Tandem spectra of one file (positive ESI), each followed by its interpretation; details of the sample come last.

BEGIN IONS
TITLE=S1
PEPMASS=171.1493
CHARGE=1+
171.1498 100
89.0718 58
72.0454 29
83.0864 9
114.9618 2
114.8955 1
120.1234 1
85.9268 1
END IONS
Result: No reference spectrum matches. No confident formula. Fragments with one fitting formula: 89.0718 C3H9N2O+, 83.0864 C6H11+, 72.0454 C3H6NO+. Retention time: 2188 s.

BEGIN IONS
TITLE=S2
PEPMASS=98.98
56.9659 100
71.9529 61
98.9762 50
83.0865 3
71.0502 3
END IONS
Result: Reads as inorganic or metal-containing ion. Retention time: 2193 s.

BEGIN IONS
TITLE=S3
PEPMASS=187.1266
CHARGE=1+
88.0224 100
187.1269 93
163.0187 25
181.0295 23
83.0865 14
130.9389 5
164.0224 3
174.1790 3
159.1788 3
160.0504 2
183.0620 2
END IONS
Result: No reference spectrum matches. No confident formula. Fragments with one fitting formula: 83.0865 C6H11+. Retention time: 2200 s.

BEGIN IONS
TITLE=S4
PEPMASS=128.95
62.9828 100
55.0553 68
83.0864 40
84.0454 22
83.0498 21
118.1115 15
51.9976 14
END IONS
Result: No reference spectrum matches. No confident formula. Retention time: 2201 s.

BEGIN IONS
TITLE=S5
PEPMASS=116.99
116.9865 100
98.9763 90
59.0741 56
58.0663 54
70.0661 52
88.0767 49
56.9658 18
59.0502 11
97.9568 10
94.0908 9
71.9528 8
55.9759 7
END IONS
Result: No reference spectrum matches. No confident formula. Retention time: 2210 s.

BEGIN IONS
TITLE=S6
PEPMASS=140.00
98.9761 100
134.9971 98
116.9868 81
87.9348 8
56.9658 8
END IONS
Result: Reads as inorganic or metal-containing ion. Retention time: 2211 s.

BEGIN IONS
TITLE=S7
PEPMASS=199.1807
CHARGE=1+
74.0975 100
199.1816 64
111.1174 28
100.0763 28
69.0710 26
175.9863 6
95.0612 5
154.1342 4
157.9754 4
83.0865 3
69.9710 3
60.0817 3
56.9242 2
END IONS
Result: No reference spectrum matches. No confident formula. Fragments with one fitting formula: 111.1174 C8H15+, 100.0763 C5H10NO+, 74.0975 C4H12N+. Retention time: 2212 s.

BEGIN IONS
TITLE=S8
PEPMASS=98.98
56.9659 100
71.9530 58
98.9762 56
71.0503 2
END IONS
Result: Reads as inorganic or metal-containing ion. Retention time: 2215 s.

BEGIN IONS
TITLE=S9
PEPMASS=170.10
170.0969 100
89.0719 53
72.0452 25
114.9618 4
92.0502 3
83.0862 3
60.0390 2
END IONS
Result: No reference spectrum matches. No confident formula. Fragments with one fitting formula: 83.0862 C6H11+. Retention time: 2216 s.

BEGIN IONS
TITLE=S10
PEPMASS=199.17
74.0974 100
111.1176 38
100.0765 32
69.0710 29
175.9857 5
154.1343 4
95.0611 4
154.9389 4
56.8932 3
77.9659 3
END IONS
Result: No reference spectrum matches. No confident formula. Fragments with one fitting formula: 111.1176 C8H15+, 69.0710 C5H9+. Retention time: 2220 s.

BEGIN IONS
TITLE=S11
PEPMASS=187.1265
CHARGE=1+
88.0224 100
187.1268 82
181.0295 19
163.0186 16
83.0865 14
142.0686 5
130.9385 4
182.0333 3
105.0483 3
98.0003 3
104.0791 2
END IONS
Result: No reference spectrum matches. No confident formula. Fragments with one fitting formula: 83.0865 C6H11+. Retention time: 2221 s.

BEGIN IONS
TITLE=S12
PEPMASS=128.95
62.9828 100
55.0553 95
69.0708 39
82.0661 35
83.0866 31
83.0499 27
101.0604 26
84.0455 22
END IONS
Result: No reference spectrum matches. No confident formula. Retention time: 2222 s.

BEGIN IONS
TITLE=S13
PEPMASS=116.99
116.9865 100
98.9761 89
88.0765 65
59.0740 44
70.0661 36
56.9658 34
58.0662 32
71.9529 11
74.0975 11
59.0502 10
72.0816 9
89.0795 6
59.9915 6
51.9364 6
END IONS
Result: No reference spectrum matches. No confident formula. Retention time: 2232 s.

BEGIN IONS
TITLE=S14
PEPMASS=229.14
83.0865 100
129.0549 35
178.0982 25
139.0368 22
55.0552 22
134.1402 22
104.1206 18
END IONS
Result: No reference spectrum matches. No confident formula. Retention time: 2233 s.

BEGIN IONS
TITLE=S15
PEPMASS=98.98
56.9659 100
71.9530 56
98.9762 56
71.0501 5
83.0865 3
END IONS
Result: Reads as inorganic or metal-containing ion. Retention time: 2237 s.

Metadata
Organism or sample type: Bradyrhizobium
Acquired on: Q Exactive
Study design: Heterotrophic bacterial isolates from Avena (oat) rhizosphere were grown in plant exudate medium to study which exudate compounds they take up. Spent medium of each isolate is compared with a control spent medium without bacteria.
Preparation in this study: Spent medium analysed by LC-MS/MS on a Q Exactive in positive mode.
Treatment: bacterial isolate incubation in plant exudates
Strain: URHA0013
Method: Q Exactive, positive mode, LC-MS/MS
Material: spent medium
Data set: Avena isolates exudates uptake
Keywords: Avena, isolates, exudates, uptake
Repository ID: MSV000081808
